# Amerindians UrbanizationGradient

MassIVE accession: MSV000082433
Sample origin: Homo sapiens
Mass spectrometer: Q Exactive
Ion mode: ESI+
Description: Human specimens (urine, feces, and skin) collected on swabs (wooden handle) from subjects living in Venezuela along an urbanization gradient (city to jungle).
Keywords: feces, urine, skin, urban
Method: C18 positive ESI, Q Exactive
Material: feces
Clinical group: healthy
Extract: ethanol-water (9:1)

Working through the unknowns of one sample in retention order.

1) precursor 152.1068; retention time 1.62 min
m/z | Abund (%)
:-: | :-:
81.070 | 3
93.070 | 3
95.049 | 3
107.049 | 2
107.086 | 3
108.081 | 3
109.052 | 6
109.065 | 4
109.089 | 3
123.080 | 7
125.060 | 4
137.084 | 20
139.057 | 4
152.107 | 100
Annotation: Ion C9H14NO+, likely [M+H]+ of C9H13NO; structure open.
Peak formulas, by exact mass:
81.070 C6H9+ (C3H5NO lost)
93.070 C7H9+ (C2H5NO lost)
95.049 C6H7O+ (C3H7N lost)
107.049 C7H7O+ (C2H7N lost)
107.086 C8H11+ (CH3NO lost)
108.081 C7H10N+ (C2H4O lost)
109.052 C6H7NO+•
109.065 C7H9O+ (C2H5N lost)
123.080 C8H11O+ (CH3N lost)
137.084 C8H11NO+•
152.107 precursor

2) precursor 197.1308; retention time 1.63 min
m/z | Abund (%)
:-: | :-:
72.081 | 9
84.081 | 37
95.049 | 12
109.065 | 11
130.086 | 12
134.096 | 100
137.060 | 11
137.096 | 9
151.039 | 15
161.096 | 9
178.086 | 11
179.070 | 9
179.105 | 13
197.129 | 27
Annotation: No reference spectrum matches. Formula: undetermined.

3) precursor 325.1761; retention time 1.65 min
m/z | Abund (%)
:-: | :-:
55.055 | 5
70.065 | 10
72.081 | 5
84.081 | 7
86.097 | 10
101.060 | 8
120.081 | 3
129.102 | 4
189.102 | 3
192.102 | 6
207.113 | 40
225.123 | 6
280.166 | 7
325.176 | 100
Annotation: Ion C16H25N2O5+, likely [M+H]+ of C16H24N2O5; structure open. This scan alone may not settle the call.
Peak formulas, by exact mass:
55.055 C4H7+
70.065 C4H8N+
72.081 C4H10N+
84.081 C5H10N+
86.097 C5H12N+
101.060 C5H9O2+
120.081 C8H10N+
129.102 C6H13N2O+ (C10H12O4 lost)
189.102 C11H13N2O+ (C5H12O4 lost)
192.102 C11H14NO2+ (C5H11NO3 lost)
207.113 C11H15N2O2+ (C5H10O3 lost)
225.123 C11H17N2O3+ (C5H8O2 lost)
325.176 precursor

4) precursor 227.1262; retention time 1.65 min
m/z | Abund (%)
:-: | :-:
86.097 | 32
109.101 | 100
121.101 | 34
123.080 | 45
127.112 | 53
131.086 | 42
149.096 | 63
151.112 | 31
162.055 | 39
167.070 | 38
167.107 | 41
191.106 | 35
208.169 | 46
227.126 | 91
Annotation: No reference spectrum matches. Formula: undetermined. Precursor loses 2 H2O to 191.106. Small ions: 109.101 C8H13+, 86.097 C5H12N+. Possible markers: 86.097 (leucine or isoleucine immonium).

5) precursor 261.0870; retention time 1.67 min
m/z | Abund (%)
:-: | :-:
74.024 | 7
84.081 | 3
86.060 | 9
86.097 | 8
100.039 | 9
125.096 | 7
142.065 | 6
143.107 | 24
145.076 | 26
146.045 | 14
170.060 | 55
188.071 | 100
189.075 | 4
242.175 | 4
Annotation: Tentatively O=C(O)C1Cc2c([nH]c3ccccc23)C(C(=O)O)N1 (C13H12N2O4, [M+H]+).
Peak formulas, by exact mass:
74.024 C2H4NO2+ (C11H9NO2 lost)
86.060 C4H8NO+ (C9H5NO3 lost)
100.039 C4H6NO2+ (C9H7NO2 lost)
142.065 C10H8N+ (C3H5NO4 lost)
145.076 C9H9N2+ (C4H4O4 lost)
146.045 C5H8NO4+ (C8H5N lost)
170.060 C11H8NO+ (C2H5NO3 lost)
188.071 C11H10NO2+ (C2H3NO2 lost)
Chance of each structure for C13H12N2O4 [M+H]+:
O=C(O)C1Cc2c([nH]c3ccccc23)C(C(=O)O)N1: 0.69
none of these: 0.31

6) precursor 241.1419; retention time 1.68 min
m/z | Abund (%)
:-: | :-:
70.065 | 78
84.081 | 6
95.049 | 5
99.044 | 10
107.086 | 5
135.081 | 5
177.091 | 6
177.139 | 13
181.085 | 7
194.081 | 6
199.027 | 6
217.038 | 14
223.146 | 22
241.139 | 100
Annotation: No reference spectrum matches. Formula: undetermined. Small ions: 107.086 C8H11+, 84.081 C5H10N+, 70.065 C4H8N+. Possible markers: 70.065 (proline immonium).

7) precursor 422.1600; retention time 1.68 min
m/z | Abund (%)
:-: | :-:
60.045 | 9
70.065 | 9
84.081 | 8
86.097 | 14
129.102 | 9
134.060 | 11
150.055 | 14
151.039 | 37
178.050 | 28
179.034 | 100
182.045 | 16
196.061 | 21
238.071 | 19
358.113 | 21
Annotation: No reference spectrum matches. Formula: undetermined. Small ions: 86.097 C5H12N+, 84.081 C5H10N+, 70.065 C4H8N+, 60.045 C2H6NO+.

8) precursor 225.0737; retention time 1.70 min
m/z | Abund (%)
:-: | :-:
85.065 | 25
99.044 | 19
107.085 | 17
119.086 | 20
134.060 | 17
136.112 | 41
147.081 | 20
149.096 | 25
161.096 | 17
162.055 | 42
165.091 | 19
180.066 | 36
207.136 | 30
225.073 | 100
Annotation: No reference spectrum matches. Formula: undetermined.

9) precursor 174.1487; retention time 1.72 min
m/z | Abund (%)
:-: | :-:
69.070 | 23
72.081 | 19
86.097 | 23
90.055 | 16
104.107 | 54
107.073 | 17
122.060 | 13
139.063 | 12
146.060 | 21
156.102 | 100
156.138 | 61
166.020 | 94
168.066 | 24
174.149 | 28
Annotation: Ion C9H20NO2+, likely [M+H]+ of C9H19NO2; structure open.

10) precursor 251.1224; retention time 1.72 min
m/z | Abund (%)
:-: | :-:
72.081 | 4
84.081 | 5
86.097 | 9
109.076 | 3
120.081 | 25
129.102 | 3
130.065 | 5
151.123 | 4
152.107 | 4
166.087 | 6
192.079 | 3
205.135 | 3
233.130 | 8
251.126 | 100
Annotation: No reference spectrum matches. Formula: undetermined. Small ions: 151.123 C9H15N2+, 130.065 C9H8N+, 120.081 C8H10N+, 109.076 C6H9N2+, 86.097 C5H12N+, 84.081 C5H10N+, 72.081 C4H10N+. Possible markers: 130.065 (indole methylene), 120.081 (phenylalanine immonium), 86.097 (leucine or isoleucine immonium).

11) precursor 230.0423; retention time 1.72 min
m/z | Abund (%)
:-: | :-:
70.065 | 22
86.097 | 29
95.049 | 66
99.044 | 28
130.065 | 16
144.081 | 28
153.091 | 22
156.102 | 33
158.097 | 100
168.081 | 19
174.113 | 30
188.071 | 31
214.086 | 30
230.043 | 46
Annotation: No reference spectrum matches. Formula: undetermined. Small ions: 130.065 C9H8N+, 70.065 C4H8N+. Possible markers: 130.065 (indole methylene), 70.065 (proline immonium).

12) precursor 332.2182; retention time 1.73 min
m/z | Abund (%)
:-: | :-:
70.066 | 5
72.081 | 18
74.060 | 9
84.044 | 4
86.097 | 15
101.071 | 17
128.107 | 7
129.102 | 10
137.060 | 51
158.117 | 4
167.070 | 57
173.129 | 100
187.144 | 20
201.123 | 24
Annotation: Ion C15H30N3O5+, likely [M+H]+ of C15H29N3O5; structure open.
Peak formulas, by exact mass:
70.066 C4H8N+
72.081 C4H10N+
74.060 C3H8NO+
84.044 C4H6NO+
86.097 C5H12N+
101.071 C4H9N2O+
128.107 C7H14NO+
129.102 C6H13N2O+
137.060 C8H9O2+ (C7H21N3O3 lost)
167.070 C9H11O3+ (C6H19N3O2 lost)
173.129 C8H17N2O2+ (C7H13NO3 lost)
187.144 C9H19N2O2+ (C6H11NO3 lost)
201.123 C9H17N2O3+ (C6H13NO2 lost)
Chance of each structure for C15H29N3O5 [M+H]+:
Thr-Val-Leu, CC(C)CC(NC(=O)C(NC(=O)C(N)C(C)O)C(C)C)C(=O)O: 0.16
Thr-Val-Ile, CCC(C)C(NC(=O)C(NC(=O)C(N)C(C)O)C(C)C)C(=O)O: 0.09
none of these: 0.75

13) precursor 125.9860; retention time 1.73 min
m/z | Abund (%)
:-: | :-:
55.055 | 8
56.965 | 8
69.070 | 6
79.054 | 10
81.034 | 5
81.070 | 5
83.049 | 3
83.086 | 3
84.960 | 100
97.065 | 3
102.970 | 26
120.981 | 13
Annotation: Reads as calcium adduct ion (CaC3H4NO2+).

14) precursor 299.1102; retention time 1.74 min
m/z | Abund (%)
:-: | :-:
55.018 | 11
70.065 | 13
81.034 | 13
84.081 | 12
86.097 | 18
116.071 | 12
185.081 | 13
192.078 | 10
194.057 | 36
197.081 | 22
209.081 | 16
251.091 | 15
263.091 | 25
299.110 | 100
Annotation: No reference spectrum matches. Formula: undetermined. Small ions: 116.071 C5H10NO2+, 86.097 C5H12N+, 84.081 C5H10N+, 70.065 C4H8N+, 55.018 C3H3O+. Possible markers: 86.097 (leucine or isoleucine immonium), 84.081 (lysine or pipecolate immonium), 70.065 (proline immonium).

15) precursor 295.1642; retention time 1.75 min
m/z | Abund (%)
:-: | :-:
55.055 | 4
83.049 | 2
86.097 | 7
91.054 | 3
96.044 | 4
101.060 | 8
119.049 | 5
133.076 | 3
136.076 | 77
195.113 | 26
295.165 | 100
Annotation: Likely H-Tyr-Leu-OH, CC(C)CC(NC(=O)C(N)Cc1ccc(O)cc1)C(=O)O or a close isomer (C15H22N2O4, [M+H]+).
Peak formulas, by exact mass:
55.055 C4H7+
86.097 C5H12N+
96.044 C5H6NO+ (C10H17NO3 lost)
101.060 C5H9O2+ (C10H14N2O2 lost)
119.049 C8H7O+ (C7H16N2O3 lost)
136.076 C8H10NO+ (C7H13NO3 lost)
195.113 C10H15N2O2+ (C5H8O2 lost)
295.165 precursor
Chance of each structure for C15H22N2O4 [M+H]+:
H-Tyr-Ile-OH, CCC(C)C(NC(=O)C(N)Cc1ccc(O)cc1)C(=O)O: 0.15
H-Tyr-Leu-OH, CC(C)CC(NC(=O)C(N)Cc1ccc(O)cc1)C(=O)O: 0.09
none of these: 0.76
